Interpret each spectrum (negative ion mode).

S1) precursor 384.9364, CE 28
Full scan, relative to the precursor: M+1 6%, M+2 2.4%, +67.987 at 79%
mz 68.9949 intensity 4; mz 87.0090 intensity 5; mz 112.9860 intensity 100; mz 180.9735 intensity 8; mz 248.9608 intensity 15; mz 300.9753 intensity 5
Probably not a sample metabolite as such: salt cluster ion, C6O6F9Na2-. Eluted at 737 s.

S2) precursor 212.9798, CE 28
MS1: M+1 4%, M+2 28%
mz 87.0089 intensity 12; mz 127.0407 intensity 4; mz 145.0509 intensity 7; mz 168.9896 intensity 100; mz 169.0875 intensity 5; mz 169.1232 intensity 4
Tentatively PFBA, O=C(O)C(F)(F)C(F)(F)C(F)(F)F (C4HF7O2, [M-H]-). Likely class: Alkyl halides. Eluted at 739 s.
Fragment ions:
168.9896 = C3F7- (loss of CO2)
Candidates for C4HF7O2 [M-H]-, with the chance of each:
PFBA, O=C(O)C(F)(F)C(F)(F)C(F)(F)F: 0.57
not listed: 0.43

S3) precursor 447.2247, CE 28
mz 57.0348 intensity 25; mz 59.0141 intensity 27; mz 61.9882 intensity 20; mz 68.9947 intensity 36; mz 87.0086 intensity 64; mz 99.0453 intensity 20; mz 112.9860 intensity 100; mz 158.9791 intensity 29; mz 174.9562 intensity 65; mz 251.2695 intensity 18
Ion formula probably C21H35O10-. Another ion of the same compound would help confirm this. Some main peaks are unassigned, so the spectrum may be mixed. The spectrum may be mixed. Eluted at 741 s.

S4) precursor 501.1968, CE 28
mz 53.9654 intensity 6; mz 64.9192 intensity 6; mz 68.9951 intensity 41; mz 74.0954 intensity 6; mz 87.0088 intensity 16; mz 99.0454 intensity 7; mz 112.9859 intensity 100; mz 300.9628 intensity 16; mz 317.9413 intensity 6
Ion formula probably C21H32F3O10-. Another ion of the same compound would help confirm this. The spectrum may be mixed. Eluted at 742 s.
Fragment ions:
68.9951 = CF3-
87.0088 = C3H3O3-
99.0454 = C5H7O2-
112.9859 = C2F3O2-

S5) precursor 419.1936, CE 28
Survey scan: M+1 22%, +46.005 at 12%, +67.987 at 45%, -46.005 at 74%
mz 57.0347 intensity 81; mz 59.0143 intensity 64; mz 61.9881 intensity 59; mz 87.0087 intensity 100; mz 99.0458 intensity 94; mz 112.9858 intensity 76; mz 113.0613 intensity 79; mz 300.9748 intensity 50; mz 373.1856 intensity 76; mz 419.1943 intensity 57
Ion formula probably C19H31O10-. Eluted at 739 s.
Fragment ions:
57.0347 = C3H5O-
59.0143 = C2H3O2-
87.0087 = C3H3O3-
99.0458 = C5H7O2-
113.0613 = C6H9O2-
419.1943 = C19H31O10- precursor

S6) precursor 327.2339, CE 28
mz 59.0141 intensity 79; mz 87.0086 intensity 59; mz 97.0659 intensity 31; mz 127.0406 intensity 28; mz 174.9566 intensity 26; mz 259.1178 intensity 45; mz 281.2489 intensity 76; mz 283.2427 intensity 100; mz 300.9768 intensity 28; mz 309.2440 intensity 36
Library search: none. Formula: undetermined. Fragments with one fitting formula: 127.0406 C6H7O3-, 97.0659 C6H9O-, 87.0086 C3H3O3-, 59.0141 C2H3O2-. The spectrum may be mixed. Eluted at 734 s.

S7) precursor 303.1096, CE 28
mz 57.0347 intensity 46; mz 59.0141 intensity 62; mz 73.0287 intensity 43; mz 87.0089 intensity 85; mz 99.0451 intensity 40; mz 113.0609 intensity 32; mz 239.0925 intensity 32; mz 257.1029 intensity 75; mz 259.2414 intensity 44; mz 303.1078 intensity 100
Ion formula probably C13H19O8-. Another ion of the same compound would help confirm this. The spectrum may be mixed. Eluted at 732 s.
Fragment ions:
57.0347 = C3H5O-
59.0141 = C2H3O2-
73.0287 = C3H5O2-
87.0089 = C3H3O3-
99.0451 = C5H7O2-
113.0609 = C6H9O2-
239.0925 = C12H15O5- (loss of CH2O2 + H2O)
257.1029 = C12H17O6- (loss of CH2O2)
303.1078 = C13H19O8- precursor

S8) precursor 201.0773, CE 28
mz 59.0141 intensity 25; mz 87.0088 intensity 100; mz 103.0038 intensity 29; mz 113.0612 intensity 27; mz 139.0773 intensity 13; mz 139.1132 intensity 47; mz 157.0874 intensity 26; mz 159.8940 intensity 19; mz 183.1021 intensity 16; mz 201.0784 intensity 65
C9H13O5-; most likely C9H14O5 as [M-H]-. No structure assigned. The spectrum may be mixed. Eluted at 732 s.
Fragment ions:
59.0141 = C2H3O2-
87.0088 = C3H3O3-
103.0038 = C3H3O4- (loss of C6H10O)
113.0612 = C6H9O2- (loss of C3H4O3)
139.0773 = C8H11O2- (loss of CH2O3)
157.0874 = C8H13O3- (loss of CO2)
201.0784 = C9H13O5- precursor

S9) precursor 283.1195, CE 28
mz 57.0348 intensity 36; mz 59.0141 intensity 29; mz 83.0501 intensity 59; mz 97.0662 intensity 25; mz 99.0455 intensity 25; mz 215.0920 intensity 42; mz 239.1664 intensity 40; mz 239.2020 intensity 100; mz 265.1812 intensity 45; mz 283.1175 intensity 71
Ion formula probably C14H19O6-. The call may need more than this one scan. The spectrum may be mixed. Eluted at 730 s.
Fragment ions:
57.0348 = C3H5O-
59.0141 = C2H3O2-
83.0501 = C5H7O-
97.0662 = C6H9O-
99.0455 = C5H7O2-
215.0920 = C10H15O5- (loss of C4H4O)
283.1175 = C14H19O6- precursor

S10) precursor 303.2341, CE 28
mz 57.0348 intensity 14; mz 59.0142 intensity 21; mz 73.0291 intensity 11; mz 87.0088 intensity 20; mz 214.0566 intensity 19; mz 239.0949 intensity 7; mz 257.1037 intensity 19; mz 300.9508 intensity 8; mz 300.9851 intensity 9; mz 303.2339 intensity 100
Composition C20H31O2-; not identified further. This scan alone may not settle the call. The spectrum may be mixed. Eluted at 738 s.

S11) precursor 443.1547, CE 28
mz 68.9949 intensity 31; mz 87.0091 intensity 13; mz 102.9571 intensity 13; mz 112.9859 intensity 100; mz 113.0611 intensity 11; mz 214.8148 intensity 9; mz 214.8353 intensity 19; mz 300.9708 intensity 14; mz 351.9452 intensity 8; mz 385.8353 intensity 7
Ion formula probably C18H26F3O9-. Another ion of the same compound would help confirm this. The spectrum may be mixed. Eluted at 742 s.
Fragment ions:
68.9949 = CF3-
87.0091 = C3H3O3-
112.9859 = C2F3O2-
113.0611 = C6H9O2-

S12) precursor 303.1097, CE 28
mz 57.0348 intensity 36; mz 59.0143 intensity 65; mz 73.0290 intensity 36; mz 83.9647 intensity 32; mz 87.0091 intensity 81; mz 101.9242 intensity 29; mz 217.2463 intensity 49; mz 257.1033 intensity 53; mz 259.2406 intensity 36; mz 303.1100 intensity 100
Ion formula probably C13H19O8-. Another ion of the same compound would help confirm this. The spectrum may be mixed. Eluted at 745 s.
Fragment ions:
57.0348 = C3H5O-
59.0143 = C2H3O2-
73.0290 = C3H5O2-
87.0091 = C3H3O3-
257.1033 = C12H17O6- (loss of CH2O2)
303.1100 = C13H19O8- precursor

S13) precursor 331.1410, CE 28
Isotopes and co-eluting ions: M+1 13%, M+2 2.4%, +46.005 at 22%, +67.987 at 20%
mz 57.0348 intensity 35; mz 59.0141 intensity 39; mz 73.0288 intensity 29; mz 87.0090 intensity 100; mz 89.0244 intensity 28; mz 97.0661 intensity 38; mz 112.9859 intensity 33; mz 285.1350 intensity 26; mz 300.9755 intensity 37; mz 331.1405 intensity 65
Composition C15H23O8-; not identified further. This scan alone may not settle the call. Eluted at 729 s.
Fragment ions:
57.0348 = C3H5O-
59.0141 = C2H3O2-
73.0288 = C3H5O2-
87.0090 = C3H3O3-
89.0244 = C3H5O3-
97.0661 = C6H9O-
285.1350 = C14H21O6- (loss of CH2O2)
331.1405 = C15H23O8- precursor

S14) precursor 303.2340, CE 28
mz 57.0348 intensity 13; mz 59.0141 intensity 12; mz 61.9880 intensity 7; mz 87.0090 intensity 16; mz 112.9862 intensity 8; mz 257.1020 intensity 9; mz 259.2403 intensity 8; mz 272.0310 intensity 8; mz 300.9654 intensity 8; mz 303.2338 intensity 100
Composition C20H31O2-; not identified further. This scan alone may not settle the call. The spectrum may be mixed. Eluted at 747 s.

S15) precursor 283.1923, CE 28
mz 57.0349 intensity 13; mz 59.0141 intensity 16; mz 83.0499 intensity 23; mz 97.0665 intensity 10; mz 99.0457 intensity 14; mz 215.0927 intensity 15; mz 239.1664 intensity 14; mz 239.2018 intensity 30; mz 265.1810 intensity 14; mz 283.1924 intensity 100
C16H27O4-; most likely C16H28O4 as [M-H]-. No structure assigned. The spectrum may be mixed. Eluted at 729 s.
Fragment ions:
57.0349 = C3H5O-
59.0141 = C2H3O2-
83.0499 = C5H7O-
97.0665 = C6H9O-
99.0457 = C5H7O2-
239.1664 = C14H23O3- (loss of C2H4O)
239.2018 = C15H27O2- (loss of CO2)
265.1810 = C16H25O3- (loss of H2O)
283.1924 = C16H27O4- precursor

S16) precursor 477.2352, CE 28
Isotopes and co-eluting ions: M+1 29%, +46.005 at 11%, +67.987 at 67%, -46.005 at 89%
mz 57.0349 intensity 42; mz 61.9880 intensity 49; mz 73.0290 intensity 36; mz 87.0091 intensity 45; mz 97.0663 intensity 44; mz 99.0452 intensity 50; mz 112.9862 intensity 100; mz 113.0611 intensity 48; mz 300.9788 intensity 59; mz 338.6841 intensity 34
Ion formula probably C22H37O11-. Another ion of the same compound would help confirm this. Some main peaks are unassigned, so the spectrum may be mixed. Eluted at 741 s.

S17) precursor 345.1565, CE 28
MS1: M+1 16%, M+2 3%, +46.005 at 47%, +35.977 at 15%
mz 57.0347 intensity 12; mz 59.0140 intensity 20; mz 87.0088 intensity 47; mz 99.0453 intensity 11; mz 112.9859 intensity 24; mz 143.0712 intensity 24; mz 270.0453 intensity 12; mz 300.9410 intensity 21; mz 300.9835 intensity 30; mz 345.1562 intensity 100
Ion formula probably C16H25O8-. This scan alone may not settle the call. Eluted at 744 s.

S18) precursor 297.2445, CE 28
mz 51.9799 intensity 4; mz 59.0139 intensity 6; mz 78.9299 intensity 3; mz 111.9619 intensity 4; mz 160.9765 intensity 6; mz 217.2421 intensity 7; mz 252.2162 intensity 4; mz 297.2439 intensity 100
Ion formula probably C18H33O3-. This scan alone may not settle the call. The spectrum may be mixed. Eluted at 747 s.

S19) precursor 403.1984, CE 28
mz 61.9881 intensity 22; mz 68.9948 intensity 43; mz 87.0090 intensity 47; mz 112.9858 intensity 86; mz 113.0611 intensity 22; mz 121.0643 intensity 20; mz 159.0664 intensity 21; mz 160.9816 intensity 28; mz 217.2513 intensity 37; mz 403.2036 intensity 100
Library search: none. Formula: undetermined. Fragments with one fitting formula: 113.0611 C6H9O2-, 87.0090 C3H3O3-. The spectrum may be mixed. Eluted at 744 s.

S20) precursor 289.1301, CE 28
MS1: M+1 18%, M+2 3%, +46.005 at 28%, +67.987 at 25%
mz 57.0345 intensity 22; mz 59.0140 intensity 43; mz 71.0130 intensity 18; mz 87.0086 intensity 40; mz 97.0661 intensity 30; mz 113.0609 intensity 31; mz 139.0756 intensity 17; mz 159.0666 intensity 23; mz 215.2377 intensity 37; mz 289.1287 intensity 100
Ion formula probably C13H21O7-. This scan alone may not settle the call. Eluted at 731 s.
Fragment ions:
57.0345 = C3H5O-
59.0140 = C2H3O2-
71.0130 = C3H3O2-
87.0086 = C3H3O3-
97.0661 = C6H9O-
113.0609 = C6H9O2-
159.0666 = C7H11O4-
289.1287 = C13H21O7- precursor

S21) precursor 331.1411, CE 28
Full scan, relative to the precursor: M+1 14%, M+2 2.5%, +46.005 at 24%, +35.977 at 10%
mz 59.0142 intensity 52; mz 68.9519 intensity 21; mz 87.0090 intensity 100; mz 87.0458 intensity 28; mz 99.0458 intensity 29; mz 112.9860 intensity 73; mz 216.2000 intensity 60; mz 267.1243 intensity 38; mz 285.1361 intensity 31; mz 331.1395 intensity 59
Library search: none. Formula: undetermined. Mass differences fit CH2O2 to 285.1361, CH2O2 + H2O to 267.1243. Fragments with one fitting formula: 99.0458 C5H7O2-, 87.0458 C4H7O2-, 87.0090 C3H3O3-, 59.0142 C2H3O2-. Eluted at 746 s.

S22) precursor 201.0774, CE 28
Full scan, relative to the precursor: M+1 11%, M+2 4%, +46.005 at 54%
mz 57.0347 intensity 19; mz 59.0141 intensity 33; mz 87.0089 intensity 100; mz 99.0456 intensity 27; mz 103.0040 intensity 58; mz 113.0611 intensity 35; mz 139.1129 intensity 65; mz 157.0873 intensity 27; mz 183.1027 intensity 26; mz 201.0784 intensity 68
C9H13O5-; most likely C9H14O5 as [M-H]-. No structure assigned. Eluted at 740 s.
Fragment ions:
57.0347 = C3H5O-
59.0141 = C2H3O2-
87.0089 = C3H3O3-
99.0456 = C5H7O2-
103.0040 = C3H3O4- (loss of C6H10O)
113.0611 = C6H9O2- (loss of C3H4O3)
157.0873 = C8H13O3- (loss of CO2)
201.0784 = C9H13O5- precursor

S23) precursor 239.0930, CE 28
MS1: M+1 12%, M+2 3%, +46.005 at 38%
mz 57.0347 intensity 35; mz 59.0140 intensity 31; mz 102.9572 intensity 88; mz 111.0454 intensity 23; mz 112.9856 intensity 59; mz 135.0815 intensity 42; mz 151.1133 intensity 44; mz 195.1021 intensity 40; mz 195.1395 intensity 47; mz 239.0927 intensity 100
Ion formula probably C12H15O5-. Eluted at 742 s.
Fragment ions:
57.0347 = C3H5O-
59.0140 = C2H3O2-
111.0454 = C6H7O2-
135.0815 = C9H11O-
151.1133 = C10H15O- (loss of C2O4)
195.1021 = C11H15O3- (loss of CO2)
239.0927 = C12H15O5- precursor
Candidates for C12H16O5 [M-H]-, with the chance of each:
CMPF, CCCc1oc(CCC(=O)O)c(C(=O)O)c1C: 0.23
not listed: 0.77

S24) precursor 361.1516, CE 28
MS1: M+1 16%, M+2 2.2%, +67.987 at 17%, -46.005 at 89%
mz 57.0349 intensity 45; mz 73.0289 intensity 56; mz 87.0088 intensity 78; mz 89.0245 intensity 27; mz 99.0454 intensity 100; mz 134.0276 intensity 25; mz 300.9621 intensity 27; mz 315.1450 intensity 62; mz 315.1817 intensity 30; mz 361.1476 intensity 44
Ion formula probably C16H25O9-. Eluted at 733 s.
Fragment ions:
57.0349 = C3H5O-
73.0289 = C3H5O2-
87.0088 = C3H3O3-
89.0245 = C3H5O3-
99.0454 = C5H7O2-
315.1450 = C15H23O7- (loss of CH2O2)
361.1476 = C16H25O9- precursor

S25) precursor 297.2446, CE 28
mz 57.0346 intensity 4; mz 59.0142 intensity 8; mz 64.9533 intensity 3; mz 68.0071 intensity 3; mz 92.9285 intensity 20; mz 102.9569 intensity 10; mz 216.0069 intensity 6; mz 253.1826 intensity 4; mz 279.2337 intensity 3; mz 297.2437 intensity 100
Ion formula probably C18H33O3-. This scan alone may not settle the call. The spectrum may be mixed. Eluted at 728 s.

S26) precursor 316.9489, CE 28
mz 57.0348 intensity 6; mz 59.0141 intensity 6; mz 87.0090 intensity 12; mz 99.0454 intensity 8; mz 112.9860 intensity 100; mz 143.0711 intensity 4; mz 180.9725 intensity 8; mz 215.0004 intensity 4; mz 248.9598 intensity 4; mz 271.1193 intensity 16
Probably not a sample metabolite as such: salt cluster ion, C5HO6F6Na2-. The spectrum may be mixed. Eluted at 740 s.

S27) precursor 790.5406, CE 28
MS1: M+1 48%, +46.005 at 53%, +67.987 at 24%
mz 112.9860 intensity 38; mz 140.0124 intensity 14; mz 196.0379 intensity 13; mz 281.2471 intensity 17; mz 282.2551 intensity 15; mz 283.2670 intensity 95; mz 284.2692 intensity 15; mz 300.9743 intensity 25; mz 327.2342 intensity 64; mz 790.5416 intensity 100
Composition C45H77NO8P-; not identified further. Eluted at 737 s.

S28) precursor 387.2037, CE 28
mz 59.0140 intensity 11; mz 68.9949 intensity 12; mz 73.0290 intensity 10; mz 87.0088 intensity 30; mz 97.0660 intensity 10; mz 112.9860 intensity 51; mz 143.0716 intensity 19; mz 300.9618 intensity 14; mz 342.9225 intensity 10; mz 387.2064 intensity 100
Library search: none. Formula: undetermined. Fragments with one fitting formula: 143.0716 C7H11O3-, 97.0660 C6H9O-, 87.0088 C3H3O3-, 73.0290 C3H5O2-, 59.0140 C2H3O2-. The spectrum may be mixed. Eluted at 729 s.

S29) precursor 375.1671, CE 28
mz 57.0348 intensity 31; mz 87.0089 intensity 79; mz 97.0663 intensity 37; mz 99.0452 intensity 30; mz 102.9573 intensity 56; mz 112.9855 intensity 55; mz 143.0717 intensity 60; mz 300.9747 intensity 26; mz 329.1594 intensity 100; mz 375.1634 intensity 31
Ion formula probably C17H27O9-. This scan alone may not settle the call. The spectrum may be mixed. Eluted at 744 s.
Fragment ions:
57.0348 = C3H5O-
87.0089 = C3H3O3-
97.0663 = C6H9O-
99.0452 = C5H7O2-
143.0717 = C7H11O3-
375.1634 = C17H27O9- precursor

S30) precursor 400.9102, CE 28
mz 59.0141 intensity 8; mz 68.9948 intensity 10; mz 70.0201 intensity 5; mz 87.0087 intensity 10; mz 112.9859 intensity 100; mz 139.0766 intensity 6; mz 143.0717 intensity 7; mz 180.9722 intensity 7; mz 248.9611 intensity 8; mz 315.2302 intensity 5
Probably not a sample metabolite as such: salt cluster ion, C6H2O8F6Na2K-. The spectrum may be mixed. Eluted at 739 s.

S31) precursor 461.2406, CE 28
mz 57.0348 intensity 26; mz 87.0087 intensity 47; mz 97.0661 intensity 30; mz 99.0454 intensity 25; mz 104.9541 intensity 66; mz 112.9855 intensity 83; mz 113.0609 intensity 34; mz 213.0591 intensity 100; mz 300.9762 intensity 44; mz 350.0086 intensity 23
Ion formula probably C22H37O10-. This scan alone may not settle the call. Some main peaks are unassigned, so the spectrum may be mixed. The spectrum may be mixed. Eluted at 729 s.

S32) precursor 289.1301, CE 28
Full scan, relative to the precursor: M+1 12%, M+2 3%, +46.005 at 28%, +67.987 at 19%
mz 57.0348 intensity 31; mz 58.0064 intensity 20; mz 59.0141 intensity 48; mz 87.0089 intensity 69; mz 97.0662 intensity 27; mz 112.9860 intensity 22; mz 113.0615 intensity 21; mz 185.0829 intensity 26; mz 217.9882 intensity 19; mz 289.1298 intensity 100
Ion formula probably C13H21O7-. Eluted at 740 s.
Fragment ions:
57.0348 = C3H5O-
59.0141 = C2H3O2-
87.0089 = C3H3O3-
97.0662 = C6H9O-
113.0615 = C6H9O2-
185.0829 = C9H13O4-
289.1298 = C13H21O7- precursor

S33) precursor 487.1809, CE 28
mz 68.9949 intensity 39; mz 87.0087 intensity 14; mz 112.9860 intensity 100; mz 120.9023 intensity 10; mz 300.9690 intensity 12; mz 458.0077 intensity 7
Ion formula probably C20H32NaO12-. Another ion of the same compound would help confirm this. The spectrum may be mixed. Eluted at 746 s.
Fragment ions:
87.0087 = C3H3O3-
112.9860 = C2H2NaO4-

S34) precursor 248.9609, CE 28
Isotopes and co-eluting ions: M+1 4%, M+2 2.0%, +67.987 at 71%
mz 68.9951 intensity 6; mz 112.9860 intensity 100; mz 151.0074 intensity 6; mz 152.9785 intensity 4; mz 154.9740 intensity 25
Likely inorganic or metal-containing ion. Eluted at 743 s.

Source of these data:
Organism or sample type: Mus musculus
MS platform: Thermo Q Exactive HF hybrid Orbitrap
Preparation in this study: Liver homogenised in PBS, SPLASH internal standards, Bligh-Dyer extraction, resuspended in methanol:chloroform 9:1; Vanquish UHPLC with Q Exactive HF, data-dependent acquisition, positive and negative ESI.
Medium: standard chow diet
Material: liver
Title: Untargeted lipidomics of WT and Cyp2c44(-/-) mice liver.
